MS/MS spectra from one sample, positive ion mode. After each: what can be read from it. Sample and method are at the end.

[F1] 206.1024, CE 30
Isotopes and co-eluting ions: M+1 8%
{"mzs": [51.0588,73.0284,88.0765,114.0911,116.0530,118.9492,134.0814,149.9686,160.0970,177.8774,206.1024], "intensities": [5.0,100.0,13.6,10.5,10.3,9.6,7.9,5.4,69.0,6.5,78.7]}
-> Likely formula C8H15NO5 ([M+H]+, ion C8H16NO5+). Likely class: Carboxylic acids and derivatives. Confidence 0.88. tR 1146 s.
Chance of each structure for C8H15NO5 [M+H]+: O=COCCN(CCO)CCOC=O (in silico) 0.12; something else 0.88
Peaks: m/z 73.0284 C3H5O2+ (loss of C5H11NO3); m/z 88.0765 C4H10NO+ (loss of C4H6O4); m/z 114.0911 C6H12NO+ (loss of C2H4O4); m/z 134.0814 C5H12NO3+ (loss of C3H4O2); m/z 160.0970 C7H14NO3+ (loss of CH2O2); m/z 206.1024 C8H16NO5+ precursor

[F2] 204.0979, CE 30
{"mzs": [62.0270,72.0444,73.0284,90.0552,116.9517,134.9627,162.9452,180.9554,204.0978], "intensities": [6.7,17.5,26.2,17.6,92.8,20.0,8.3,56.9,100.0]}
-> Tentative composition C7H14N3O4+. This spectrum alone may not be enough to confirm it. Much of the strong signal is not assigned to this ion. The spectrum may be mixed. tR 1147 s.

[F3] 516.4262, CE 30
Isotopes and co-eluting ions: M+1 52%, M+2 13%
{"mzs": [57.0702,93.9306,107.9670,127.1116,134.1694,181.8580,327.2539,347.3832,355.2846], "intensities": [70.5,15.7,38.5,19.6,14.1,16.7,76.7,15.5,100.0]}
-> Tentative composition C29H58NO6+. tR 1147 s.
Peaks: m/z 57.0702 C4H9+; m/z 127.1116 C8H15O+; m/z 327.2539 C19H35O4+ (loss of C10H23NO2); m/z 355.2846 C21H39O4+ (loss of C8H19NO2)

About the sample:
Mass spectrometer: Thermo Q Exactive Orbitrap
Sample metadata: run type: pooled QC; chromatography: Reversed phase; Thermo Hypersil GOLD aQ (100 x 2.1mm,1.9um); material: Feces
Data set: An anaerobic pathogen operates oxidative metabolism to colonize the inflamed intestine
